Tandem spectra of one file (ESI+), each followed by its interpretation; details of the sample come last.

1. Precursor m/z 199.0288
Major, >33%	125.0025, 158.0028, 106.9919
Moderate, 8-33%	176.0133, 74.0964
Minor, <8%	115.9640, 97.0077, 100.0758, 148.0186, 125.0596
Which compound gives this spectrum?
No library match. No confident formula. tR 3.4 min.

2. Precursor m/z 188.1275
Major, >33%	170.1175 [C9H16NO2+ loss of H2O], 164.9845
Moderate, 8-33%	125.0960 [C8H13O+ loss of CH5NO2], 135.0803 [C9H11O+ loss of 2 H2O + NH3], 107.0854 [C8H11+ loss of CH7NO3], 153.0909 [C9H13O2+ loss of H2O + NH3], 142.1226 [C8H16NO+ loss of CH2O2], 97.1012 [C7H13+ loss of C2H5NO3], 152.1069 [C9H14NO+ loss of 2 H2O], 124.1120 [C8H14N+ loss of CH2O2 + H2O]
What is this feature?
[M+H]+ of C9H17NO3; best candidate, uncertain: 9-amino-9-oxononanoic acid, NC(=O)CCCCCCCC(=O)O. Confidence 0.51. tR 3.3 min.
Structure candidates for C9H17NO3 [M+H]+, most likely first: 9-amino-9-oxononanoic acid, NC(=O)CCCCCCCC(=O)O: 0.51; 8-amino-7-oxononanoic acid, CC(N)C(=O)CCCCCC(=O)O: 0.07; 8-amino-2-methyl-8-oxooctanoic acid, CC(CCCCCC(N)=O)C(=O)O: 0.05; other: 0.37

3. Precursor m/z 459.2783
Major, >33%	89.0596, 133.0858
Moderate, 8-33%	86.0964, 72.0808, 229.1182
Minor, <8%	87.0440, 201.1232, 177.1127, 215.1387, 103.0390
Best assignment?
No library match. No confident formula. By mass alone: 133.0858 C6H13O3+, 89.0596 C4H9O2+, 87.0440 C4H7O2+, 86.0964 C5H12N+, 72.0808 C4H10N+. Often a marker: 133.0858 (polyethylene glycol unit), 89.0596 (polyethylene glycol unit), 86.0964 (leucine or isoleucine immonium); isomers are possible. tR 3.2 min.

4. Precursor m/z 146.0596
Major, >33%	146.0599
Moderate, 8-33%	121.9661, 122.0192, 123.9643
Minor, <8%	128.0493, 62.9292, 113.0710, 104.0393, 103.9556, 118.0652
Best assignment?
Composition C9H8NO+; not identified further. May be an in-source fragment. tR 3.3 min.

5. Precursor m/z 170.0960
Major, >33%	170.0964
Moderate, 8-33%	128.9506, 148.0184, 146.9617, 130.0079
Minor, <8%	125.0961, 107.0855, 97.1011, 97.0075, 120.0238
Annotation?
Ion formula probably C12H12N+. tR 3.3 min.

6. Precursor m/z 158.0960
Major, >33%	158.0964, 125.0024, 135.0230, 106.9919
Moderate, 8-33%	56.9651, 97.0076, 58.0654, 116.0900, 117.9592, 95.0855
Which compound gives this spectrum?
Composition C11H12N+; not identified further. May be an in-source fragment. tR 3.1 min.

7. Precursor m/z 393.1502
Major, >33%	300.1087 [C14H14N5O3+ loss of C2H7NO3], 216.0878 [C10H10N5O+ loss of C6H11NO5], 106.0651 [C7H8N+]
Moderate, 8-33%	86.0964 [C5H12N+], 107.0685, 70.0652 [C4H8N+], 240.0871, 174.0542 [C10H8NO2+], 204.0869
Minor, <8%	160.0426
Annotation?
[M+H]+ of C16H20N6O6; best candidate, uncertain: COC(=O)NC(C(=O)OC)C(O)Cc1c(C)nc2n(C)c3nc[nH]c3c(=O)n12. This scan alone may not settle the call. Confidence 0.61. tR 3.0 min.
Structure candidates for C16H20N6O6 [M+H]+, most likely first: COC(=O)NC(C(=O)OC)C(O)Cc1c(C)nc2n(C)c3nc[nH]c3c(=O)n12: 0.61; other: 0.39

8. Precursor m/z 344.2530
Major, >33%	86.0964 [C5H12N+], 185.1647 [C10H21N2O+ loss of C7H13NO3]
Moderate, 8-33%	72.0808 [C4H10N+], 199.1804 [C11H23N2O+ loss of C6H11NO3], 173.1173 [C9H17O3+ loss of C8H17N3O], 261.1846, 213.1595 [C11H21N2O2+ loss of C6H13NO2]
Minor, <8%	109.1011 [C8H13+], 95.0853 [C7H11+], 245.1862 [C12H25N2O3+ loss of C5H9NO]
What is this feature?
Tentatively Val-Leu-Ile, CCC(C)C(NC(=O)C(CC(C)C)NC(=O)C(N)C(C)C)C(=O)O or a related isomer (C17H33N3O4, [M+H]+). Confidence 0.51. tR 3.4 min.
Structure candidates for C17H33N3O4 [M+H]+, most likely first: Val-Ile-Ile, CCC(C)C(NC(=O)C(NC(=O)C(N)C(C)C)C(C)CC)C(=O)O: 0.06; Val-Ile-Leu, CCC(C)C(NC(=O)C(N)C(C)C)C(=O)NC(CC(C)C)C(=O)O: 0.04; Val-Leu-Ile, CCC(C)C(NC(=O)C(CC(C)C)NC(=O)C(N)C(C)C)C(=O)O: 0.03; other: 0.87

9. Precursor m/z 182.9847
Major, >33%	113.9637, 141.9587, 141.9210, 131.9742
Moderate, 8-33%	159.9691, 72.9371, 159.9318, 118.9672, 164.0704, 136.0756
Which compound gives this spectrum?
Likely iron adduct ion: FeC5H7N2O2+. This scan alone may not settle the call. Confidence 0.92. tR 3.4 min.

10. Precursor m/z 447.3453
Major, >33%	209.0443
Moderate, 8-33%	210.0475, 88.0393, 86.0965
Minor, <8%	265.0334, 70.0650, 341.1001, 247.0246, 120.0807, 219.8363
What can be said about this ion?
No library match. No confident formula. By mass alone: 88.0393 C3H6NO2+, 86.0965 C5H12N+. tR 3.4 min.

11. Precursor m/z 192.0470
Major, >33%	146.0599 [C9H8NO+ loss of CH2S], 114.0008 [C4H4NOS+ loss of C6H6], 105.9629
Moderate, 8-33%	128.0193, 164.0528 [C9H10NS+ loss of CO], 192.0475 [precursor], 149.9526
Minor, <8%	74.0058 [C2H4NS+ loss of C8H6O], 107.9597, 167.9631
What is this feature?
Ion formula probably C10H10NOS+. The call may need more than this one scan. Confidence 0.78. tR 2.9 min.

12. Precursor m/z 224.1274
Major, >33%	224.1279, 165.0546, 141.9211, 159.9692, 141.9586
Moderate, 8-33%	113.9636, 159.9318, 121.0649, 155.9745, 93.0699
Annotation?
Ion formula probably C12H18NO3+. This scan alone may not settle the call. Much of the strong signal is not assigned to this ion. tR 3.3 min.

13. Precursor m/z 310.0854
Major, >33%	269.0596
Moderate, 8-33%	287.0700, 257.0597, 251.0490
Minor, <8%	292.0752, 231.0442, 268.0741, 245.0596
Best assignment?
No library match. Tentative formulas, best first: C21H12NO2+, score 0.83. If right, neutral C21H11NO2, [M+H]+. tR 3.2 min.

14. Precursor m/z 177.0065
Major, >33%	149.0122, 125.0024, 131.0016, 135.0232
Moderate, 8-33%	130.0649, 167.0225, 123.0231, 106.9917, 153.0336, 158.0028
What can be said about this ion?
Likely calcium adduct ion: CaC5H8NO2Na+. Confidence 0.93. tR 3.1 min.

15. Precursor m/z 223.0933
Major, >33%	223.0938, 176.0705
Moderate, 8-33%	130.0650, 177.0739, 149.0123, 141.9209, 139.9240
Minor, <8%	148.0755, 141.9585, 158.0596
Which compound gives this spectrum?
Composition C10H16NaO4+; not identified further. This ion alone may not settle the call. tR 3.2 min.

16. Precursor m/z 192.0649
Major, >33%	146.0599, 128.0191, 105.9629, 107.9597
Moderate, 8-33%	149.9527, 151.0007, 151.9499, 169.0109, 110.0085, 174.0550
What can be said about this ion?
Ion C10H10NO3+, likely [M+H]+ of C10H9NO3; structure open. Much of the strong signal is not assigned to this ion. tR 3.4 min.

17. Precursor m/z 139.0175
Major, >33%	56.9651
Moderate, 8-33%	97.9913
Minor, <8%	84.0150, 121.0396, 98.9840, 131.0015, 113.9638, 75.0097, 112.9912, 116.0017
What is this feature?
Likely calcium adduct ion: CaC4H7N2O+. Confidence 0.92. tR 3.0 min.

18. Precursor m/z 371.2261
Major, >33%	89.0596 [C4H9O2+], 133.0858 [C6H13O3+]
Moderate, 8-33%	129.0544 [C6H9O3+], 111.0439 [C6H7O2+]
Minor, <8%	147.0650 [C6H11O4+], 101.0598 [C5H9O2+], 177.1118 [C8H17O4+ loss of C8H18O5], 87.0442, 71.0855
Best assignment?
[M+H]+ of C16H34O9, probably Octaethylene glycol, OCCOCCOCCOCCOCCOCCOCCOCCO. Likely class: Organooxygen compounds. Confidence 0.89. tR 3.0 min.
Structure candidates for C16H34O9 [M+H]+, most likely first: Octaethylene glycol, OCCOCCOCCOCCOCCOCCOCCOCCO: 0.89; other: 0.11

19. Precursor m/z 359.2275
Major, >33%	200.1392 [C9H18N3O2+ loss of C7H13NO3], 86.0964 [C5H12N+]
Moderate, 8-33%	183.1127 [C9H15N2O2+ loss of C7H16N2O3], 155.1177 [C8H15N2O+], 141.1020 [C7H13N2O+]
Minor, <8%	228.1352, 132.1016 [C6H14NO2+], 325.1752, 87.0555, 255.1680
What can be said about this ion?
Tentatively Asn-Leu-Ile, CCC(C)C(NC(=O)C(CC(C)C)NC(=O)C(N)CC(N)=O)C(=O)O or a related isomer (C16H30N4O5, [M+H]+). Confidence 0.52. tR 3.2 min.

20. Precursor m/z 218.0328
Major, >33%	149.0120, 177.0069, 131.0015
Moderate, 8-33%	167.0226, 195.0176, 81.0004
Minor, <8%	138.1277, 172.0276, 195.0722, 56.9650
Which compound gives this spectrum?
Reads as metal adduct ion. Confidence 0.84. tR 3.0 min.

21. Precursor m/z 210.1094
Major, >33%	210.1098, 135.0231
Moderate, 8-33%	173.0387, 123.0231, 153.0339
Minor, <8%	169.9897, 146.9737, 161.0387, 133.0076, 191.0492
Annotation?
Composition C9H17NNaO3+; not identified further. This ion alone may not settle the call. tR 3.3 min.

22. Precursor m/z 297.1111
Major, >33%	265.0855 [C17H13O3+ loss of CH4O]
Moderate, 8-33%	256.2631, 201.0712, 215.0104, 233.0614, 237.0910 [C16H13O2+ loss of C2H4O2]
Minor, <8%	125.9810, 113.0707, 136.1791, 137.0492
Annotation?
Ion formula probably C18H17O4+. This scan alone may not settle the call. Confidence 0.89. tR 3.3 min.

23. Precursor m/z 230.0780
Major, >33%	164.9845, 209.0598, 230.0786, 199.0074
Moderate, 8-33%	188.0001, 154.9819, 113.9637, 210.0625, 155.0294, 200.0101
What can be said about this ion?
Ion formula probably C11H13NNaO3+. This ion alone may not settle the call. Much of the strong signal is not assigned to this ion. tR 3.4 min.

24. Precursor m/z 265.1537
Major, >33%	72.0808 [C4H10N+ loss of C10H11NO3]
Moderate, 8-33%	166.0863 [C9H12NO2+ loss of C5H9NO], 120.0808 [C8H10N+ loss of C6H11NO3]
Minor, <8%	55.0546 [C4H7+]
Best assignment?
[M+H]+ of C14H20N2O3; probably Valylphenylalanine, CC(C)C(N)C(=O)NC(Cc1ccccc1)C(=O)O or a near isomer. Confidence 0.77. tR 3.0 min.
Structure candidates for C14H20N2O3 [M+H]+, most likely first: Valylphenylalanine, CC(C)C(N)C(=O)NC(Cc1ccccc1)C(=O)O: 0.77; other: 0.23

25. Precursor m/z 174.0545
Major, >33%	174.0548 [precursor], 146.0599 [C9H8NO+ loss of CO], 118.0650 [C8H8N+ loss of C2O2], 112.0280
Moderate, 8-33%	91.0542 [C7H7+ loss of C3HNO2], 149.9404, 150.0142, 151.9375
Minor, <8%	156.1015, 119.0490 [C8H7O+ loss of C2HNO]
Identity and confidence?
Ion formula probably C10H8NO2+. Confidence 0.88. tR 2.9 min.

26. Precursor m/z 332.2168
Major, >33%	173.1284 [C8H17N2O2+ loss of C7H13NO3], 86.0964 [C5H12N+]
Moderate, 8-33%	201.1232 [C9H17N2O3+ loss of C6H13NO2]
Minor, <8%	132.1021 [C6H14NO2+], 219.1340 [C9H19N2O4+ loss of C6H11NO], 87.0552 [C3H7N2O+], 143.1066 [C8H15O2+ loss of C7H15N3O3], 128.1069, 60.0448, 125.0961
Best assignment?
Tentatively Ser-Ile-Leu, CCC(C)C(NC(=O)C(N)CO)C(=O)NC(CC(C)C)C(=O)O or a related isomer (C15H29N3O5, [M+H]+). Confidence 0.51. tR 3.2 min.
Structure candidates for C15H29N3O5 [M+H]+, most likely first: Ser-Ile-Ile, CCC(C)C(NC(=O)C(NC(=O)C(N)CO)C(C)CC)C(=O)O: 0.16; Ser-Ile-Leu, CCC(C)C(NC(=O)C(N)CO)C(=O)NC(CC(C)C)C(=O)O: 0.10; Ser-Leu-Leu, CC(C)CC(NC(=O)C(CC(C)C)NC(=O)C(N)CO)C(=O)O: 0.04; Ser-Leu-Ile, CCC(C)C(NC(=O)C(CC(C)C)NC(=O)C(N)CO)C(=O)O: 0.04; other: 0.66

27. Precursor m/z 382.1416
Major, >33%	106.0650 [C7H8N+], 178.0861 [C10H12NO2+], 160.0426 [C6H10NO2S+], 333.0897 [C16H17N2O4S+ loss of CH7NO], 206.0809 [C11H12NO3+ loss of C6H12N2O2S], 201.0656 [C11H9N2O2+ loss of C6H15NO3S]
Moderate, 8-33%	127.0501 [C5H7N2O2+], 233.0919 [C12H13N2O3+ loss of C5H11NO2S], 285.1230 [C16H17N2O3+ loss of CH7NO2S], 247.0744 [C9H15N2O4S+ loss of C8H9NO]
What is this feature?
Ion C17H24N3O5S+, likely [M+H]+ of C17H23N3O5S; structure open. Confidence 0.81. tR 3.3 min.
Structure candidates for C17H23N3O5S [M+H]+, most likely first: COC(=O)C(NC(=O)C(N)c1ccccc1)C1NC(C(=O)O)C(C)(C)S1 (in silico): 0.14; other: 0.86

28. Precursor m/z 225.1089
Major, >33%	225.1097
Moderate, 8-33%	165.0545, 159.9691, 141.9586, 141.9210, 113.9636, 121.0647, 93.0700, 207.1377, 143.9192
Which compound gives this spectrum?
Composition C10H18NaO4+; not identified further. This ion alone may not settle the call. tR 3.3 min.

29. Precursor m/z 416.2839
Major, >33%	89.0597 [C4H9O2+], 133.0859 [C6H13O3+]
Moderate, 8-33%	86.0962, 177.1122 [C8H17O4+], 70.0652, 72.0808
Minor, <8%	129.1023, 371.2287, 375.0707, 132.1017
Identity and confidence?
Ion formula probably C18H42NO9+. Confidence 0.84. tR 3.0 min.

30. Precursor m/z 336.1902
Major, >33%	86.0964 [C5H12N+]
Moderate, 8-33%	265.1216, 166.0862 [C9H12NO2+ loss of C8H14N2O2], 133.0648 [C9H9O+], 120.0807 [C8H10N+], 223.1072 [C11H15N2O3+ loss of C6H11NO]
Minor, <8%	177.1021 [C10H13N2O+ loss of C7H13NO3], 171.1130 [C8H15N2O2+ loss of C9H11NO2], 295.1147, 143.1176 [C7H15N2O+ loss of C10H11NO3]
What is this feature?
Tentatively Ile-Gly-Phe, CCC(C)C(N)C(=O)NCC(=O)NC(Cc1ccccc1)C(=O)O or a related isomer (C17H25N3O4, [M+H]+). Confidence 0.57. tR 3.3 min.
Structure candidates for C17H25N3O4 [M+H]+, most likely first: Ile-Gly-Phe, CCC(C)C(N)C(=O)NCC(=O)NC(Cc1ccccc1)C(=O)O: 0.57; Leu-Gly-Phe, CC(C)CC(N)C(=O)NCC(=O)NC(Cc1ccccc1)C(=O)O: 0.15; other: 0.28

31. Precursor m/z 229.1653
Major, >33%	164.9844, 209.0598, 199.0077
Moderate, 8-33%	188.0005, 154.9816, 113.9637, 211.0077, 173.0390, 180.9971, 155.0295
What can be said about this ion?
Ion formula probably C10H21N4O2+. The call may need more than this one scan. Much of the strong signal is not assigned to this ion. tR 3.2 min.

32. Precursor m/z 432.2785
Major, >33%	89.0596 [C4H9O2+], 133.0858 [C6H13O3+]
Moderate, 8-33%	86.0964, 177.1121 [C8H17O4+]
Minor, <8%	87.0441 [C4H7O2+], 341.1032
Annotation?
[M+NH4]+ of C18H38O10, probably Nonaethylene glycol, OCCOCCOCCOCCOCCOCCOCCOCCOCCO. Confidence 0.85. tR 3.1 min.
Structure candidates for C18H38O10 [M+NH4]+, most likely first: Nonaethylene glycol, OCCOCCOCCOCCOCCOCCOCCOCCOCCO: 0.85; other: 0.15

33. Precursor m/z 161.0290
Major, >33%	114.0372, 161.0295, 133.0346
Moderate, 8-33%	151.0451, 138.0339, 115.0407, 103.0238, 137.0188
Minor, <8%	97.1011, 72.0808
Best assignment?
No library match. No confident formula. Mass differences fit CO to 133.0346. tR 2.9 min.

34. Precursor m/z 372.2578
Major, >33%	89.0596 [C4H9O2+], 133.0858 [C6H13O3+]
Moderate, 8-33%	129.0546 [C6H9O3+], 177.1120 [C8H17O4+ loss of C8H21NO4], 86.0964, 111.0440 [C6H7O2+], 147.0650 [C6H11O4+], 101.0595 [C5H9O2+]
Minor, <8%	327.2006 [C14H31O8+ loss of C2H7N], 120.0810
Best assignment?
Ion C16H38NO8+, likely [M+NH4]+ of C16H34O8; structure open. Likely class: Organooxygen compounds. This scan alone may not settle the call. Confidence 0.91. tR 2.9 min.
Structure candidates for C16H34O8 [M+NH4]+, most likely first: CCOCCOCCOCCOCCOCCOCCOCCO: 0.29; other: 0.71

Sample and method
Source: Varecia variegata
Mass spectrometer: Q Exactive
Sample: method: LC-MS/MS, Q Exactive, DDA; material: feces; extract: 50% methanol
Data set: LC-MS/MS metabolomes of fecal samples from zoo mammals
